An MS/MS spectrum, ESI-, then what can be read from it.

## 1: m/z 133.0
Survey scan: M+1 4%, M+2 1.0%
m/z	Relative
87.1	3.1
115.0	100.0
Best ion formula, uncertain: C4H5O5-. A better scan would help confirm this. Retention time: 435 s. Energy setting: 35.

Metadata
Listed for the study as a whole: Jatropha curcas, blank sample
MS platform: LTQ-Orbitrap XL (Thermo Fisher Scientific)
Sample metadata: organism: Jatropha curcas; dev stage: stage 1 (female flower-buds); tissue: fruit
Dataset: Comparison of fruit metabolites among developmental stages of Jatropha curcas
